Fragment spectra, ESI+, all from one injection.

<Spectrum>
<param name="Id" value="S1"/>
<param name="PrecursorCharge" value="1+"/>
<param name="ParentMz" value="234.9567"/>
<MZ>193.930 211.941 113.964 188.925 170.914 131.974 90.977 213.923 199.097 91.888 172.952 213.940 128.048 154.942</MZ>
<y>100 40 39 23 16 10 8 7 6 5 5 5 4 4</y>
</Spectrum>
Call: Reads as inorganic or metal-containing ion. (p = 0.80). Elutes at 84 s.

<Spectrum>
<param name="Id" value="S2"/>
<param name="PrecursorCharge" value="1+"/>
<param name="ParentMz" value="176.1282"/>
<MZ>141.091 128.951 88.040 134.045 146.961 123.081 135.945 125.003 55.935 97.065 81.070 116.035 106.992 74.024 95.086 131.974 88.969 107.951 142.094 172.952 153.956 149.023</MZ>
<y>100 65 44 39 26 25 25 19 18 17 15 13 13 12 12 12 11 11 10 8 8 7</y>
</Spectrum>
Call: Composition C8H18NO3+; not identified further. Some main peaks are unassigned, so the spectrum may be mixed. Elutes at 88 s.

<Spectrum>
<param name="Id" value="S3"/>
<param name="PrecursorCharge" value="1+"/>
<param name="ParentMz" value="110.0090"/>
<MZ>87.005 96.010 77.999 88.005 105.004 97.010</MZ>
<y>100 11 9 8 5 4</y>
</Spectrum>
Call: Reads as magnesium adduct ion (MgC3H4NO2+). (p = 0.94). Elutes at 91 s.

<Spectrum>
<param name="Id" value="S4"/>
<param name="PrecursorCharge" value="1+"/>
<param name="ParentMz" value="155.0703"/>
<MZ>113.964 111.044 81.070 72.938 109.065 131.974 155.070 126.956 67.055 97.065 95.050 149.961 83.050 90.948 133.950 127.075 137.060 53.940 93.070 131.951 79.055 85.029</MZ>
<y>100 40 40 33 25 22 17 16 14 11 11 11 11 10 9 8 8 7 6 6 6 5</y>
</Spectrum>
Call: Composition C8H11O3+; not identified further. Some main peaks are unassigned, so the spectrum may be mixed. Elutes at 86 s.

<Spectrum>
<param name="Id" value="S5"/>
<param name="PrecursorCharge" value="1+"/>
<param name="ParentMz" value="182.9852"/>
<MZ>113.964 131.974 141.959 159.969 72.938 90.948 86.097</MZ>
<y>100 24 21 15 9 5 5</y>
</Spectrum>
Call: Reads as inorganic or metal-containing ion. (p = 0.80). Elutes at 88 s.

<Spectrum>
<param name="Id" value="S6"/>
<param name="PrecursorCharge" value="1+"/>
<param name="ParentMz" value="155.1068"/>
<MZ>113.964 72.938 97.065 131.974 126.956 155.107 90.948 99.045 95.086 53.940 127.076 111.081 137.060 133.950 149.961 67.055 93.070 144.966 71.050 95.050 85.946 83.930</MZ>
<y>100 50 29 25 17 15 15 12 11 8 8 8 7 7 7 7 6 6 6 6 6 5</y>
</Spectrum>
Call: Ion C9H15O2+, likely [M+H]+ of C9H14O2; structure open. Some main peaks are unassigned, so the spectrum may be mixed. Elutes at 80 s.

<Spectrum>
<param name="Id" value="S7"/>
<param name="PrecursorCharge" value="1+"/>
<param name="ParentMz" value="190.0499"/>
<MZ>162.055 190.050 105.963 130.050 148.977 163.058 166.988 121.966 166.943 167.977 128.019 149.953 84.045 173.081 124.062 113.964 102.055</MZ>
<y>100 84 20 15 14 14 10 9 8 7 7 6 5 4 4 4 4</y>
<ann>"C9H8NO2+ (CO lost)" "C10H8NO3+ precursor" "" "" "" "" "" "" "" "" "" "" "" "" "" "" ""</ann>
</Spectrum>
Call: [M+H]+ of C10H7NO3, probably Kynurenic acid, O=C(O)c1cc(=O)c2ccccc2[nH]1. Likely class: Quinolines and derivatives. (p = 0.79). Elutes at 93 s.
Structure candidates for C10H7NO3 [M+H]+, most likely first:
- Kynurenic acid, O=C(O)c1cc(=O)c2ccccc2[nH]1 79%
- something else 21%

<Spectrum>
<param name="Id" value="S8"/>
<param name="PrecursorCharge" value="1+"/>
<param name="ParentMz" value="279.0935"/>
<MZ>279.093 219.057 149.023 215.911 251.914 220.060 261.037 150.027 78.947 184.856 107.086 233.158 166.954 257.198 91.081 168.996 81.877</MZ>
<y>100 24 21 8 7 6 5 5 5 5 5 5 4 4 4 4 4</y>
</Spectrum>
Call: Composition C18H16OP+; not identified further. This scan alone may not settle the call. Elutes at 88 s.

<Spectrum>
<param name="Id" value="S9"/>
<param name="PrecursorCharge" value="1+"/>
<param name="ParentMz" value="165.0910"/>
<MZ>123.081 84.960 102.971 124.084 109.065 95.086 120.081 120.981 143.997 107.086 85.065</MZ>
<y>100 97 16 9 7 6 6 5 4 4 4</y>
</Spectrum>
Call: Composition C10H13O2+; not identified further. Some main peaks are unassigned, so the spectrum may be mixed. Elutes at 82 s.

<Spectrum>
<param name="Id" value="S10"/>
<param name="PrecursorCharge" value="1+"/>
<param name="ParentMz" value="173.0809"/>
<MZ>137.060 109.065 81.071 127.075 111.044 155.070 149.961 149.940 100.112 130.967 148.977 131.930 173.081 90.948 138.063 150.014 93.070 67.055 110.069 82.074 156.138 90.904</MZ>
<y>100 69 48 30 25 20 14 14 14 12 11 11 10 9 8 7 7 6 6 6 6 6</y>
<ann>"C8H9O2+ (2 H2O lost)" "C7H9O+ (CH2O2 + H2O lost)" "C6H9+ (C2H4O4 lost)" "C7H11O2+ (CH2O2 lost)" "C6H7O2+ (C2H6O2 lost)" "C8H11O3+ (H2O lost)" "" "" "" "" "" "" "C8H13O4+ precursor" "" "" "" "C7H9+ (CH4O4 lost)" "C5H7+ (C3H6O4 lost)" "" "" "" ""</ann>
</Spectrum>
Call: Ion C8H13O4+, likely [M+H]+ of C8H12O4; structure open. (p = 0.81). Elutes at 86 s.

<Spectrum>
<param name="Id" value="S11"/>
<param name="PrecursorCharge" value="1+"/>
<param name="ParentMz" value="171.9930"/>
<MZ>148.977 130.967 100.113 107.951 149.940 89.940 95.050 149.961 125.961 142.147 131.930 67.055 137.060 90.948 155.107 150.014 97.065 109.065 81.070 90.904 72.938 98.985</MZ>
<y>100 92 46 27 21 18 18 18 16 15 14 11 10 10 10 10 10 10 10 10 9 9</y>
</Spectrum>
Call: Reads as inorganic or metal-containing ion. (p = 0.80). Elutes at 83 s.

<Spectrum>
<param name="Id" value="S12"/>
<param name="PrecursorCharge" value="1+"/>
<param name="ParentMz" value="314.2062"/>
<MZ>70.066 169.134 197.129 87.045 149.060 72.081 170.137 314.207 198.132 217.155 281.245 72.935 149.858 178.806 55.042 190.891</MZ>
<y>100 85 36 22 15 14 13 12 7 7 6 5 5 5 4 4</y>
<ann>"C4H8N+" "C9H17N2O+ (C6H11NO3 lost)" "C10H17N2O2+ (C5H11NO2 lost)" "C4H7O2+" "C9H9O2+ (C6H19N3O2 lost)" "C4H10N+" "" "C15H28N3O4+ precursor" "" "C10H21N2O3+ (C5H7NO lost)" "" "" "" "" "" ""</ann>
</Spectrum>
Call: [M+H]+ of C15H27N3O4; probably Pro-Val-Val, CC(C)C(NC(=O)C(NC(=O)C1CCCN1)C(C)C)C(=O)O or a near isomer. (p = 0.75). Elutes at 81 s.
Structure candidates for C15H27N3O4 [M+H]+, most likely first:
- Pro-Val-Val, CC(C)C(NC(=O)C(NC(=O)C1CCCN1)C(C)C)C(=O)O 75%
- something else 25%

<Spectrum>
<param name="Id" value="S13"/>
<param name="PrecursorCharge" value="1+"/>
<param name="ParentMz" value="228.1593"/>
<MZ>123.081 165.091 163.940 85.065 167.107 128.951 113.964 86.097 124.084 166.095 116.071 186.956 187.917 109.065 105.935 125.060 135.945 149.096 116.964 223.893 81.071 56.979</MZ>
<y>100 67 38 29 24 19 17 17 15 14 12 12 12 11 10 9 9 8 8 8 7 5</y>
<ann>"C8H11O+ (C4H11NO2 lost)" "C10H13O2+ (C2H9NO lost)" "" "C5H9O+ (C7H13NO2 lost)" "C10H15O2+ (C2H7NO lost)" "" "" "" "" "" "" "" "" "C7H9O+ (C5H13NO2 lost)" "" "C7H9O2+ (C5H13NO lost)" "" "C10H13O+ (C2H9NO2 lost)" "" "" "C6H9+ (C6H13NO3 lost)" ""</ann>
</Spectrum>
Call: Ion C12H22NO3+, likely [M+NH4]+ of C12H18O3; structure open. (p = 0.72). Elutes at 82 s.

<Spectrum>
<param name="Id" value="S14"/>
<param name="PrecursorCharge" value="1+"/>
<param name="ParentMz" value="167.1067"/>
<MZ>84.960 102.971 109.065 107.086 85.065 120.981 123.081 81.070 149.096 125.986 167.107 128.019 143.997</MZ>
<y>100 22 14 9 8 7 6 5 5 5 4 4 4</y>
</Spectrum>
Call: Ion C10H15O2+, likely [M+H]+ of C10H14O2; structure open. Some main peaks are unassigned, so the spectrum may be mixed. Elutes at 79 s.

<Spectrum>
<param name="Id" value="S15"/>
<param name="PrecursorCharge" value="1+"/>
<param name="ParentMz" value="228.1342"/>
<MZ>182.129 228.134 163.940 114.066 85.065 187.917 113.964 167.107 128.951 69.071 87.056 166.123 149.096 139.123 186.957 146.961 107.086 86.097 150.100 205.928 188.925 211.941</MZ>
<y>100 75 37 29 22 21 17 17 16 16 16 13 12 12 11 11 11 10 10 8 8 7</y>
<ann>"C9H16N3O+ (CH2O2 lost)" "C10H18N3O3+ precursor" "" "C4H8N3O+ (C6H10O2 lost)" "C5H9O+ (C5H9N3O2 lost)" "" "" "" "" "C5H9+ (C5H9N3O3 lost)" "C3H7N2O+ (C7H11NO2 lost)" "" "" "C8H15N2+ (C2H3NO3 lost)" "" "" "C8H11+ (C2H7N3O3 lost)" "C5H12N+ (C5H6N2O3 lost)" "" "" "" ""</ann>
</Spectrum>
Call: Ion C10H18N3O3+, likely [M+H]+ of C10H17N3O3; structure open. Likely class: Carboxylic acids and derivatives. This scan alone may not settle the call. (p = 0.83). Elutes at 92 s.

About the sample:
Species: Homo sapiens
Mass spectrometer: Q Exactive
Study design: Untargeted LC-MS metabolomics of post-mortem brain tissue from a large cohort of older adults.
Run details: material: brain tissue
Data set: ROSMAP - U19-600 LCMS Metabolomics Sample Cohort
